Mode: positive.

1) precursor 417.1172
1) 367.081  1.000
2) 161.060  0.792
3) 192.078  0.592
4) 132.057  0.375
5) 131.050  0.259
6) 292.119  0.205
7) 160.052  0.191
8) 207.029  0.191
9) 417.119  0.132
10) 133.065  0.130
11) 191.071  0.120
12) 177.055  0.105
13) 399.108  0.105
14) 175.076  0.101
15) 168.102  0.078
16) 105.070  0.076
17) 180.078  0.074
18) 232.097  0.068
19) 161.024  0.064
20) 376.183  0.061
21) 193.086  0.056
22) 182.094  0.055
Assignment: Tentatively Cleomiscosin C, COc1cc(C2Oc3c(OC)cc4ccc(=O)oc4c3OC2CO)cc(OC)c1O or a related isomer (C21H20O9, [M+H]+). Likely class: Coumarinolignans. Estimated probability 0.52. RT = 350 s.
Assigned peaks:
- 417.119: C21H21O9+ (precursor)
- 399.108: C21H19O8+ loss of H2O
- 367.081: C20H15O7+ loss of CH6O2
- 207.029: C10H7O5+
- 193.086: C11H13O3+
- 192.078: C11H12O3+•
- 191.071: C11H11O3+
- 177.055: C10H9O3+
- 175.076: C11H11O2+
- 161.060: C10H9O2+
- 161.024: C9H5O3+
- 160.052: C10H8O2+•
- 133.065: C9H9O+
- 132.057: C9H8O+•
- 131.050: C9H7O+
- 105.070: C8H9+
Chance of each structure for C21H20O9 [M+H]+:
- Cleomiscosin C, COc1cc(C2Oc3c(OC)cc4ccc(=O)oc4c3OC2CO)cc(OC)c1O, p=23%
- Clemiscosin D, COc1cc(C2Oc3c(c(OC)cc4ccc(=O)oc34)OC2CO)cc(OC)c1O, p=10%
- Aleuritin, COc1cc(C2Oc3c(OC)cc4oc(=O)ccc4c3OC2CO)cc(OC)c1O, p=4%
- not listed, p=63%

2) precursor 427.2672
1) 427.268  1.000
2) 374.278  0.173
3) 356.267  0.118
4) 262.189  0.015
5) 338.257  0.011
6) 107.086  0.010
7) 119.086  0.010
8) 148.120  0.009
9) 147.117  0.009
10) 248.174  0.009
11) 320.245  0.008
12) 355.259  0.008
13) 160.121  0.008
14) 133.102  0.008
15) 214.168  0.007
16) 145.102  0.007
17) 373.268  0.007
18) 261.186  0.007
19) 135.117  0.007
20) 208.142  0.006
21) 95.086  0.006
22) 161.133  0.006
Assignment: Best ion formula, uncertain: C21H40NaO7+. Another ion of the same compound would help confirm this. RT = 403 s

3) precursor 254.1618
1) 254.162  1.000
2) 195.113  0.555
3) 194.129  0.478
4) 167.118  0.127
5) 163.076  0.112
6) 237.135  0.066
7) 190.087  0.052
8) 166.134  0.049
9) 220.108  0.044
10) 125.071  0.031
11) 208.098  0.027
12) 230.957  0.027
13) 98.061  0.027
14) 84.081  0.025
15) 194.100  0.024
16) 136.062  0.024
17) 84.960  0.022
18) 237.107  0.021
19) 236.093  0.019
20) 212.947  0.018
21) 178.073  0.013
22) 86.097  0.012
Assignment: Tentatively Verpacamide A, NC(N)=NCCCC1NC(=O)C2CCCN2C1=O or a related isomer (C11H19N5O2, [M+H]+). Likely class: Carboxylic acids and derivatives. Estimated probability 0.56. RT = 42 s.
Assigned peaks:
- 254.162: C11H20N5O2+ (precursor)
- 237.135: C11H17N4O2+ loss of NH3
- 195.113: C10H15N2O2+ loss of CH5N3
- 194.129: C10H16N3O+ loss of CH4N2O
- 167.118: C9H15N2O+ loss of C2H5N3O
- 166.134: C9H16N3+ loss of C2H4N2O2
- 136.062: C5H6N5+
- 125.071: C6H9N2O+
- 98.061: C5H8NO+
- 84.081: C5H10N+
Chance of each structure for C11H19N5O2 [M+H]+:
- Verpacamide A, NC(N)=NCCCC1NC(=O)C2CCCN2C1=O, p=56%
- not listed, p=44%

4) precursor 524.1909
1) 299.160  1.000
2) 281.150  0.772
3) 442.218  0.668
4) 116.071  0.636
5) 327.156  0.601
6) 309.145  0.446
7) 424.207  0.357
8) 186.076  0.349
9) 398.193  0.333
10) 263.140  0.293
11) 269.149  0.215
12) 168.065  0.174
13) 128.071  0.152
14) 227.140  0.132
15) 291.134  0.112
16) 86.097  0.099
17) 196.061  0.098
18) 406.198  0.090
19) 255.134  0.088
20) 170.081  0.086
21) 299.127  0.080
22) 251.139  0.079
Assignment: Low-mass fragments fit 128.071 C6H10NO2+, 116.071 C5H10NO2+, 86.097 C5H12N+. RT = 221 s

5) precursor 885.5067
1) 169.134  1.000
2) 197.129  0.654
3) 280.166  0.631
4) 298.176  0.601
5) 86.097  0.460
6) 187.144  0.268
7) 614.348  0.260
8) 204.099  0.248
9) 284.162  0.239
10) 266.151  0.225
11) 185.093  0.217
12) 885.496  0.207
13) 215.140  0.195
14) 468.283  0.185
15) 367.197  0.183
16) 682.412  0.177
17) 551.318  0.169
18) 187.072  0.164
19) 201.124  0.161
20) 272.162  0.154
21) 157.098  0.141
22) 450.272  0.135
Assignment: Low-mass fragments fit 169.134 C9H17N2O+, 157.098 C7H13N2O2+, 86.097 C5H12N+. Possible markers: 86.097 (leucine or isoleucine immonium). RT = 267 s

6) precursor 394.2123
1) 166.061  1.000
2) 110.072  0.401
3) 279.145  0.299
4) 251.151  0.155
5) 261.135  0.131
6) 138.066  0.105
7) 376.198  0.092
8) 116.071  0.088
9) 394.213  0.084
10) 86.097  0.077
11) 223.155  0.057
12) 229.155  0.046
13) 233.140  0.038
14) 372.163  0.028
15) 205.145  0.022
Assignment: Low-mass fragments fit 138.066 C6H8N3O+, 116.071 C5H10NO2+, 110.072 C5H8N3+, 86.097 C5H12N+. Possible markers: 110.072 (histidine immonium). RT = 220 s

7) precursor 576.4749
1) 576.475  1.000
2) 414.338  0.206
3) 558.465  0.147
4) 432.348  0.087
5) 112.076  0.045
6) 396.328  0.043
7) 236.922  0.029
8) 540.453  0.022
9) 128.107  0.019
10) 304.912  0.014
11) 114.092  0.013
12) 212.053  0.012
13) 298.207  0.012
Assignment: C34H62N3O4+; most likely C34H61N3O4 as [M+H]+. No structure assigned. Estimated probability 0.79. RT = 426 s.
Assigned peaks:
- 576.475: C34H62N3O4+ (precursor)
- 558.465: C34H60N3O3+ loss of H2O
- 540.453: C34H58N3O2+ loss of 2 H2O
- 432.348: C27H46NO3+
- 414.338: C27H44NO2+
- 128.107: C7H14NO+
- 114.092: C6H12NO+
- 112.076: C6H10NO+

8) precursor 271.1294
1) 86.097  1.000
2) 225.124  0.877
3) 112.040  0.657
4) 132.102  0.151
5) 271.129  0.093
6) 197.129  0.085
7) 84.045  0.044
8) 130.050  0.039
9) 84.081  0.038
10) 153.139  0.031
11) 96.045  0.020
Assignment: Best ion formula, uncertain: C12H19N2O5+. This spectrum alone may not be enough to confirm it. Estimated probability 0.62. RT = 192 s.
Assigned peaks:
- 271.129: C12H19N2O5+ (precursor)
- 225.124: C11H17N2O3+ loss of CH2O2
- 197.129: C10H17N2O2+ loss of C2H2O3
- 132.102: C6H14NO2+
- 112.040: C5H6NO2+
- 86.097: C5H12N+
- 84.045: C4H6NO+

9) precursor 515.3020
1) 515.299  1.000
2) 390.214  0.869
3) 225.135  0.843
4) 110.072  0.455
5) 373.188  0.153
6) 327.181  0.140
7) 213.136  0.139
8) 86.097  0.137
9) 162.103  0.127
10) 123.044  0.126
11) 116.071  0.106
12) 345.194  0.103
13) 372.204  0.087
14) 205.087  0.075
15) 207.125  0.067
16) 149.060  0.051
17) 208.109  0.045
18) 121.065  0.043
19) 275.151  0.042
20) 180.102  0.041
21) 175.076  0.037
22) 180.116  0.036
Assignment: Low-mass fragments fit 162.103 C9H12N3+, 123.044 C7H7O2+, 116.071 C5H10NO2+, 110.072 C5H8N3+, 86.097 C5H12N+. Possible markers: 110.072 (histidine immonium), 86.097 (leucine or isoleucine immonium). RT = 286 s

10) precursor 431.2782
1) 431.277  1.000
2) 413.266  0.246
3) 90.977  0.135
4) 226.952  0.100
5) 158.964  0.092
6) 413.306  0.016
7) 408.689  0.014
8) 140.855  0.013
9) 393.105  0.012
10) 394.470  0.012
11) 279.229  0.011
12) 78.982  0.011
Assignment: Tentatively cholic acid, CC(CCC(=O)O)C1CCC2C3C(O)CC4CC(O)CCC4(C)C3CC(O)C12C or a related isomer (C24H40O5, [M+Na]+). RT = 476 s

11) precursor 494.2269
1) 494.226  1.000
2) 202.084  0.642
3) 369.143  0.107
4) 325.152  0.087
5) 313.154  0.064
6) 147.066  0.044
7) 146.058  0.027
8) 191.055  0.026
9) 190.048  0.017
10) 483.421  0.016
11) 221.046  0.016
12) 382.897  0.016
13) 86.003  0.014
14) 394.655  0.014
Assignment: Low-mass fragments fit 147.066 C6H11O4+. Formula candidates: C25H33N3NaO6+ 0.18. RT = 346 s

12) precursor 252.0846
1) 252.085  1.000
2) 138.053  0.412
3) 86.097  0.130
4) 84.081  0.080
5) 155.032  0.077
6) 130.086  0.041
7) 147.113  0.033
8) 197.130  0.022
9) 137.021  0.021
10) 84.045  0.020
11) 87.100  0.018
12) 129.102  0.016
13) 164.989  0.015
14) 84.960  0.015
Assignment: Best ion formula, uncertain: C10H15NNaO5+. Estimated probability 0.81. RT = 168 s.
Assigned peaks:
- 252.085: C10H15NNaO5+ (precursor)
- 155.032: C5H8NaO4+ loss of C5H7NO
- 138.053: C5H9NNaO2+
- 137.021: C5H6NaO3+
- 130.086: C6H12NO2+
- 86.097: C5H12N+
- 84.081: C5H10N+
- 84.045: C4H6NO+
Chance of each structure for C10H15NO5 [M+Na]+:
- CC(CC(=O)O)C(=O)N1CCCC1C(=O)O, p=18%
- 1-[(3R)-3-carboxybutanoyl]pyrrolidine-2-carboxylic acid, CC(CC(=O)N1CCCC1C(=O)O)C(=O)O, p=14%
- 1-(4-carboxybutanoyl)pyrrolidine-2-carboxylic acid, O=C(O)CCCC(=O)N1CCCC1C(=O)O, p=7%
- not listed, p=61%

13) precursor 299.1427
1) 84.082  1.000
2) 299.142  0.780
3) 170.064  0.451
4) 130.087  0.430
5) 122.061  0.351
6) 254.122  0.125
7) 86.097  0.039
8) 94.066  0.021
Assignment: Neutral losses: CH3NO to 254.122. Formula candidates: C14H23N2O3S+ 0.86. Top candidate: [M+H]+ of C14H22N2O3S. Under C14H23N2O3S+: fragments: 254.122 C13H20NO2S+, 170.064 C8H12NOS+, 130.087 C6H12NO2+, 122.061 C7H8NO+, 84.082 C5H10N+. RT = 34 s

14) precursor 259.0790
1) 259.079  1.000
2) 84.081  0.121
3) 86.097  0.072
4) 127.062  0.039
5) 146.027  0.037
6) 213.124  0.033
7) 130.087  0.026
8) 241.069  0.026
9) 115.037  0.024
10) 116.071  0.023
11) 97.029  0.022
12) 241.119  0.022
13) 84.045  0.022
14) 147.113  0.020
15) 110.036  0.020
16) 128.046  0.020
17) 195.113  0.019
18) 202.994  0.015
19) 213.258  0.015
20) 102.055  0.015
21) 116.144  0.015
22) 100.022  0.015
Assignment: Neutral losses: H2O to 241.069. Low-mass fragments fit 116.071 C5H10NO2+, 102.055 C4H8NO2+, 97.029 C5H5O2+, 84.081 C5H10N+, 84.045 C4H6NO+. Possible markers: 84.081 (lysine or pipecolate immonium), 84.045 (glutamate or glutamine fragment). RT = 36 s

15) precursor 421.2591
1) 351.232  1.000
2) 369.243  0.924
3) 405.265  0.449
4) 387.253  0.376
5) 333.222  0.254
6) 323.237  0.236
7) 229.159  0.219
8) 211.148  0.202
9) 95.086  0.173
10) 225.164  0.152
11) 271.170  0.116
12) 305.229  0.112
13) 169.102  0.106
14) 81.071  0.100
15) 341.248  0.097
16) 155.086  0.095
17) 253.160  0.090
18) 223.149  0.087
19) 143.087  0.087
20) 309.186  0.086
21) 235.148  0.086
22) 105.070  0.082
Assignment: Best ion formula, uncertain: C24H37O6+. This scan alone may not settle the call. RT = 368 s

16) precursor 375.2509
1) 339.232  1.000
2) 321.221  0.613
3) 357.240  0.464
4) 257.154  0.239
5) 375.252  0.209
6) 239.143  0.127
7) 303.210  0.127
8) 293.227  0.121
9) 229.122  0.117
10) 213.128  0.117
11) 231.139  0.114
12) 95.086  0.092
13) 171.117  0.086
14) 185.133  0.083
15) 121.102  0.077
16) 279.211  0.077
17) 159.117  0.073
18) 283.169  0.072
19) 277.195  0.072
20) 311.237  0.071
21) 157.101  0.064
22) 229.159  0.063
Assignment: Low-mass fragments fit 171.117 C13H15+, 159.117 C12H15+, 157.101 C12H13+, 121.102 C9H13+, 95.086 C7H11+. RT = 389 s

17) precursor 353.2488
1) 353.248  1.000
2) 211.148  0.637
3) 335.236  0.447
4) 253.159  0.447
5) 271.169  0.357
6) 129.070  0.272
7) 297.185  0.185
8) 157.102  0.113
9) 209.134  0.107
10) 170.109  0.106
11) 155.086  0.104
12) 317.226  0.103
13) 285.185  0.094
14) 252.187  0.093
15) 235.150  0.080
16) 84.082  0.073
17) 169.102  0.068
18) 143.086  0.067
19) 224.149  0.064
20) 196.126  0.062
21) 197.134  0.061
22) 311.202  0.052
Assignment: Low-mass fragments fit 169.102 C13H13+, 157.102 C12H13+, 155.086 C12H11+, 143.086 C11H11+, 129.070 C10H9+, 84.082 C5H10N+. RT = 321 s

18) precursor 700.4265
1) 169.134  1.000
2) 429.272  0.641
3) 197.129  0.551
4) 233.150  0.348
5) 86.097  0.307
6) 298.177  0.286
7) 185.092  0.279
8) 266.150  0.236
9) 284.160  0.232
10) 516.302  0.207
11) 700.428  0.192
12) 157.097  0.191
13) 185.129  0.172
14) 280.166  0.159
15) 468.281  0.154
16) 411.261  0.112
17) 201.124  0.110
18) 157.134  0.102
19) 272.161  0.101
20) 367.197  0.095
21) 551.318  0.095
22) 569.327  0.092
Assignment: Best ion formula, uncertain: C32H58N7O10+. Estimated probability 0.59. RT = 283 s.
Assigned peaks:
- 700.428: C32H58N7O10+ (precursor)
- 298.177: C14H24N3O4+
- 284.160: C11H20N6O3+•
- 280.166: C14H22N3O3+
- 272.161: C12H22N3O4+
- 266.150: C13H20N3O3+
- 233.150: C10H21N2O4+
- 201.124: C9H17N2O3+
- 197.129: C10H17N2O2+
- 185.129: C9H17N2O2+
- 185.092: C8H13N2O3+
- 169.134: C9H17N2O+
- 157.134: C8H17N2O+
- 157.097: C7H13N2O2+
- 86.097: C5H12N+

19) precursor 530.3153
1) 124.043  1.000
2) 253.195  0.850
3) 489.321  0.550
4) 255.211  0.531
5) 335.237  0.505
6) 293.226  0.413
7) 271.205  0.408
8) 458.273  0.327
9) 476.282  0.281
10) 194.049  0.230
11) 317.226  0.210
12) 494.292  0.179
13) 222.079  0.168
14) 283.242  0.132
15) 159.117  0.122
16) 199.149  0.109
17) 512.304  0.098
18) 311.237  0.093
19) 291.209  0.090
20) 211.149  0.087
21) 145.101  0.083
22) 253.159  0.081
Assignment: C27H48NO7S+; most likely C27H47NO7S as [M+H]+. No structure assigned. Likely class: Steroids and steroid derivatives. Estimated probability 0.89. RT = 378 s.
Assigned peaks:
- 512.304: C27H46NO6S+ loss of H2O
- 476.282: C27H42NO4S+ loss of 3 H2O
- 458.273: C27H40NO3S+ loss of H8O4
- 335.237: C24H31O+
- 317.226: C24H29+
- 283.242: C21H31+
- 255.211: C19H27+
- 253.195: C19H25+
- 253.159: C18H21O+
- 222.079: C8H16NO4S+
- 211.149: C16H19+
- 199.149: C15H19+
- 194.049: C6H12NO4S+
- 159.117: C12H15+
- 145.101: C11H13+
- 124.043: C3H10NO2S+

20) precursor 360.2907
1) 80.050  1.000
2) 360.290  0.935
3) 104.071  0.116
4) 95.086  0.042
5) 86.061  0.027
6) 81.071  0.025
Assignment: C23H38NO2+; most likely C23H38NO2 as [M]+. No structure assigned. Estimated probability 0.86. RT = 544 s.
Assigned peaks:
- 360.290: C23H38NO2+ (precursor)
- 104.071: C4H10NO2+
- 95.086: C7H11+
- 80.050: C5H6N+

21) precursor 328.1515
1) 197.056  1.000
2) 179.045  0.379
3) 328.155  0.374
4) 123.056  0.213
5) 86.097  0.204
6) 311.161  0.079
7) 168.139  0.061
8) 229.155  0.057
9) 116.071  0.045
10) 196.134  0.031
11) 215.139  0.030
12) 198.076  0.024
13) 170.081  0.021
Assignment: Low-mass fragments fit 168.139 C10H18NO+, 123.056 C6H7N2O+, 86.097 C5H12N+. Possible markers: 86.097 (leucine or isoleucine immonium). Formula candidates: C14H22N3O6+ 0.08. RT = 249 s

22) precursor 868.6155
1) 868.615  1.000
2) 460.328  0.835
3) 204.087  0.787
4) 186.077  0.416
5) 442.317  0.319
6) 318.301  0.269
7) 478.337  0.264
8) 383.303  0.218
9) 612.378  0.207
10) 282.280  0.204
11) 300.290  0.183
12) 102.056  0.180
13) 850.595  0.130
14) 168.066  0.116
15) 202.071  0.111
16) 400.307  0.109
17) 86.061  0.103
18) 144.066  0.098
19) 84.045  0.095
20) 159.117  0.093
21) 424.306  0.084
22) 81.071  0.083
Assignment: Low-mass fragments fit 168.066 C8H10NO3+, 159.117 C12H15+, 144.066 C6H10NO3+, 102.056 C4H8NO2+, 86.061 C4H8NO+, 84.045 C4H6NO+, 81.071 C6H9+. RT = 567 s

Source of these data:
Organism: Mus musculus
MS platform: Q Exactive
Preparation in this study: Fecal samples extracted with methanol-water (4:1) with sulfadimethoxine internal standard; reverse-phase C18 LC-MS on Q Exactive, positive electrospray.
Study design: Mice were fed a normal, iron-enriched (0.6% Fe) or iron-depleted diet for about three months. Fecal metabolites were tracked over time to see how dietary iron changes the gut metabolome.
Treatment: iron-deficient diet
Health: healthy
Method: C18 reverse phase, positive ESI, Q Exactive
Extract: methanol-water (4:1)
Time: day 96
Material: feces
Dataset: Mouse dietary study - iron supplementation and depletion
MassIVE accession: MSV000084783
